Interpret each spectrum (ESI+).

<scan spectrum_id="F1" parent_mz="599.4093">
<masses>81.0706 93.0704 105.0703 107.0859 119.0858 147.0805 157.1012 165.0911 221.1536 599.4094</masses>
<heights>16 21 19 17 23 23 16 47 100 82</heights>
<assignment>"C6H9+" "C7H9+" "C8H9+" "C8H11+" "C9H11+" "C10H11O+" "C12H13+" "C10H13O2+" "C14H21O2+" "precursor"</assignment>
</scan>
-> Tentative composition C40H55O4+. Estimated probability 0.81. Energy setting: 27.5.

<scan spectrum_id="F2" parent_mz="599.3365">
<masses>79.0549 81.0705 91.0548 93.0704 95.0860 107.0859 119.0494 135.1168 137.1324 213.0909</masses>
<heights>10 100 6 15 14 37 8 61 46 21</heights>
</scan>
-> Candidate ion formulas, none certain: C38H47O6+ 0.68. The first would be C38H46O6 as [M+H]+. Under C38H47O6+: assigned ions: 213.0909 C14H13O2+, 137.1324 C10H17+, 135.1168 C10H15+, 119.0494 C8H7O+, 107.0859 C8H11+, 95.0860 C7H11+, 93.0704 C7H9+, 91.0548 C7H7+, 81.0705 C6H9+, 79.0549 C6H7+. Energy setting: 27.5.

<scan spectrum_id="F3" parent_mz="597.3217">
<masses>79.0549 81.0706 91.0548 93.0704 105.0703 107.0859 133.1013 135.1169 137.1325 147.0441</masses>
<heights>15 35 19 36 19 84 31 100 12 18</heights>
<assignment>"C6H7+" "C6H9+" "C7H7+" "C7H9+" "C8H9+" "C8H11+" "C10H13+" "C10H15+" "C10H17+" "C9H7O2+"</assignment>
</scan>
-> Tentative composition C38H45O6+. Estimated probability 0.53. Energy setting: 27.5.
Structure candidates for C38H44O6 [M+H]+, most likely first: C=C(C)C1CC=C(COC(=O)C2C(c3ccc(O)cc3)C(C(=O)OCC3=CCC(C(=C)C)CC3)C2c2ccc(O)cc2)CC1: 0.11; none of these: 0.89

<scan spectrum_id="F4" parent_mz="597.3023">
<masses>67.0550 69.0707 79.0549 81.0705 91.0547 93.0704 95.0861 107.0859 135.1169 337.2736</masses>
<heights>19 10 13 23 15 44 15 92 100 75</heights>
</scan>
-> By mass alone: 135.1169 C10H15+, 107.0859 C8H11+, 95.0861 C7H11+, 93.0704 C7H9+, 91.0547 C7H7+, 81.0705 C6H9+, 79.0549 C6H7+. Candidate ion formulas, none certain: C27H50O12P+ 0.28; C32H46NaO9+ 0.14; C29H45N2O11+ 0.09. Energy setting: 27.5.

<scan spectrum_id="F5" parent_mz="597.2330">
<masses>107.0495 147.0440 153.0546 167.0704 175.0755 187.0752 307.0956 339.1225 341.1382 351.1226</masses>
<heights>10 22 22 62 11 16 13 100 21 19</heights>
<assignment>"C7H7O+" "C9H7O2+" "C8H9O3+" "C9H11O3+" "C11H11O2+" "C12H11O2+" "" "C20H19O5+" "C20H21O5+" "C21H19O5+"</assignment>
</scan>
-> Likely formula C32H36O11 ([M+H]+, ion C32H37O11+). Estimated probability 0.80. Energy setting: 27.5.

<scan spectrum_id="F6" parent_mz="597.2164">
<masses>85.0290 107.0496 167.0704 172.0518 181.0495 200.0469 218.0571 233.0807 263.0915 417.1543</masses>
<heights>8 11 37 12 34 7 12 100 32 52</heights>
<assignment>"C4H5O2+" "C7H7O+" "C9H11O3+" "C11H8O2+•" "C9H9O4+" "" "C12H10O4+•" "C13H13O4+" "C14H15O5+" "C22H25O8+"</assignment>
</scan>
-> Tentatively COc1cc(C(=O)C2COC(c3cc(OC)c(OC4OC(CO)C(O)C(O)C4O)c(OC)c3)C2CO)cc(OC)c1O or a related isomer (C28H36O14, [M+H]+). Estimated probability 0.51. Energy setting: 27.5.

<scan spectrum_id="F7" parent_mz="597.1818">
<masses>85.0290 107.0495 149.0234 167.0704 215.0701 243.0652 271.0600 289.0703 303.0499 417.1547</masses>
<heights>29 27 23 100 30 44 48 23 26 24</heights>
<assignment>"C4H5O2+" "C7H7O+" "C8H5O3+" "C9H11O3+" "C13H11O3+" "C14H11O4+" "C15H11O5+" "C15H13O6+" "C15H11O7+" "C22H25O8+"</assignment>
</scan>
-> Tentatively CC1OC(OCC2OC(Oc3cc(O)cc4c3C(=O)C(O)(Cc3ccc(O)cc3)O4)C(O)C(O)C2O)C(O)C(O)C1O or a related isomer (C27H32O15, [M+H]+). Estimated probability 0.56. Energy setting: 27.5.
Structure candidates for C27H32O15 [M+H]+, most likely first: CC1OC(OCC2OC(Oc3cc(O)cc4c3C(=O)C(O)(Cc3ccc(O)cc3)O4)C(O)C(O)C2O)C(O)C(O)C1O: 0.35; CC1OC(Oc2ccc(CC3(O)Oc4cc(O)cc(OC5OC(CO)C(O)C(O)C5O)c4C3=O)cc2)C(O)C(O)C1O: 0.15; CC1OC(OCC2OC(OC3=Cc4c(O)cc(O)cc4OC3c3ccc(O)c(O)c3)C(O)C(O)C2O)C(O)C(O)C1O: 0.05; none of these: 0.45

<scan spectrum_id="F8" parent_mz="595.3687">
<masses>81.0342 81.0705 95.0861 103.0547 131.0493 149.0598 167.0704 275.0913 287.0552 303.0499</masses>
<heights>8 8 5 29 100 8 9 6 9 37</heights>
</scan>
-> By mass alone: 103.0547 C8H7+, 95.0861 C7H11+, 81.0705 C6H9+, 81.0342 C5H5O+. Energy setting: 27.5.

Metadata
Species named by the depositors: Michelia maudiae
MS platform: Q Exactive
Study: Reference metabolome of Michelia maudiae, several tissues, redundant spectra removed
